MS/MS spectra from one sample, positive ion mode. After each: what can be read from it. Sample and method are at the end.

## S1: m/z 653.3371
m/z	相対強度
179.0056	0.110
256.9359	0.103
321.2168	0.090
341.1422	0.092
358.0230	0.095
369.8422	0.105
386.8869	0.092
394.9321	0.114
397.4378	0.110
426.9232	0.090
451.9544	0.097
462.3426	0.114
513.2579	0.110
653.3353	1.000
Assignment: Tentative composition C28H54NaO15+. This ion alone may not settle the call. Elutes at 262 s.

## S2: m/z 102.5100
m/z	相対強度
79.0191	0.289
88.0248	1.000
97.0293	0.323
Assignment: Formula: undetermined. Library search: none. Elutes at 264 s.

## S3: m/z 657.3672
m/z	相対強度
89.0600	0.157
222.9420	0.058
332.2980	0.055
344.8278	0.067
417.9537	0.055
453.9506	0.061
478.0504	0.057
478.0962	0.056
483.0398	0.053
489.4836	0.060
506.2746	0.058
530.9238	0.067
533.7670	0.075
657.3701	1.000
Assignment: Tentative composition C28H58NaO15+. This ion alone may not settle the call. Elutes at 270 s.

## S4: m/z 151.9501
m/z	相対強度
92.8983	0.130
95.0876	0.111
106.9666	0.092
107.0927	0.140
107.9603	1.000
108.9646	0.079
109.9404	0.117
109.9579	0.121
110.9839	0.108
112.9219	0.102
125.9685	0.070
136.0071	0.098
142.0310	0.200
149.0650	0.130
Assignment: Likely inorganic or metal-containing ion. Elutes at 275 s.

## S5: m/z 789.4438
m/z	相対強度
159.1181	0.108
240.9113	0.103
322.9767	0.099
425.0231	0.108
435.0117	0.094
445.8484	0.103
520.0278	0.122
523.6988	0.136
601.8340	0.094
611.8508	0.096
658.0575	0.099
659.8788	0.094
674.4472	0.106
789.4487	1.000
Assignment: Tentative composition C34H70NaO18+. This ion alone may not settle the call. Elutes at 284 s.

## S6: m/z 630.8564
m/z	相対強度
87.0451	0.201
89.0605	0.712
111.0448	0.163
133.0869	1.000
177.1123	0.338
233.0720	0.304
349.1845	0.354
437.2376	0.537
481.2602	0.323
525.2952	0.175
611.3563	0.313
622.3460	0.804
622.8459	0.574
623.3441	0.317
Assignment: Formula: undetermined. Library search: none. Elutes at 299 s.

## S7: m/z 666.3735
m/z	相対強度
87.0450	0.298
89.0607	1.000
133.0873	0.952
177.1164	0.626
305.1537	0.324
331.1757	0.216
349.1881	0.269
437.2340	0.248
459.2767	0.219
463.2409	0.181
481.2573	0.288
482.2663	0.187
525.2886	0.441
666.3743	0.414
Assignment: Formula: undetermined. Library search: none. Elutes at 306 s.

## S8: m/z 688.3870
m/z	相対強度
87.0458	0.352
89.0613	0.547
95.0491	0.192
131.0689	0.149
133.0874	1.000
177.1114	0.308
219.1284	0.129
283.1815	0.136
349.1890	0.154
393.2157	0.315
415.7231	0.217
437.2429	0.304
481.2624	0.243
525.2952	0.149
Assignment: Formula: undetermined. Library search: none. Elutes at 309 s.

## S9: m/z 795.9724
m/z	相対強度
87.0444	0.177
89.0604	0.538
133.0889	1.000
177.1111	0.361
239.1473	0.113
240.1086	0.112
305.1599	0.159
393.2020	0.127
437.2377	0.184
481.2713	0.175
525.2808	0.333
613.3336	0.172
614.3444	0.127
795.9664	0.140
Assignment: Formula: undetermined. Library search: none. Elutes at 320 s.

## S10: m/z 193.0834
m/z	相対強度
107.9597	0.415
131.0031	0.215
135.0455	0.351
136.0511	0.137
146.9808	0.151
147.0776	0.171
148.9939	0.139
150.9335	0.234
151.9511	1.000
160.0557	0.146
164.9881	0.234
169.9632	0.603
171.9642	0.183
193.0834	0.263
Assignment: Mass differences fit CH2O2 to 147.0776. Formula: undetermined. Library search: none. Elutes at 331 s.

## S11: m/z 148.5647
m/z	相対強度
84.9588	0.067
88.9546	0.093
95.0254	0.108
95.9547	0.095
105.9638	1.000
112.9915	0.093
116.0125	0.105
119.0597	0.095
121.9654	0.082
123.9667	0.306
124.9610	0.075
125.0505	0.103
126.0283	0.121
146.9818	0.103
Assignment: Likely inorganic or metal-containing ion. Elutes at 337 s.

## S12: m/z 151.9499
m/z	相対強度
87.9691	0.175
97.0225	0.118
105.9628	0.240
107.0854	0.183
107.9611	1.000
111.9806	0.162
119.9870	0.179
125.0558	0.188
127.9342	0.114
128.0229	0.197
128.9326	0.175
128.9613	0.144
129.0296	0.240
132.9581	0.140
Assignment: Likely inorganic or metal-containing ion. Elutes at 373 s.

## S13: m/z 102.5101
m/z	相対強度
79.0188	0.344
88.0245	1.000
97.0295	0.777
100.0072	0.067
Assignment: Formula: undetermined. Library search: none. Elutes at 387 s.

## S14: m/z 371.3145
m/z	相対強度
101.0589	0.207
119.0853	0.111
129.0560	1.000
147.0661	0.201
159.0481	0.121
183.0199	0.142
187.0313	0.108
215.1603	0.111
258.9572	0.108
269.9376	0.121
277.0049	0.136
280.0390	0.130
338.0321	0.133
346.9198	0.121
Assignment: Tentative composition C22H43O4+. Elutes at 409 s.

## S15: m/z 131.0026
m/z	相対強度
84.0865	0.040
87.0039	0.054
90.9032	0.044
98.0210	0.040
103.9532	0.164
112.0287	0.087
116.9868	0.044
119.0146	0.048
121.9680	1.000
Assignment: Likely inorganic or metal-containing ion. Elutes at 470 s.

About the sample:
Species: Mus musculus
Instrument: maXis 4G
Preparation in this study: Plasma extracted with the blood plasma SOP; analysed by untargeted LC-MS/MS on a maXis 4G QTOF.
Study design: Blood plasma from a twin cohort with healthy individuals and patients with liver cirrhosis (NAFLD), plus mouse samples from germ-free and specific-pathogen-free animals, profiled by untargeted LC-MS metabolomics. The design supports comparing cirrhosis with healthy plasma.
Sample: group: specific-pathogen-free mouse
Study: Nobel twin study blood plasma
Tags: blood, serum, twins, NAFLD, Cirrhosis
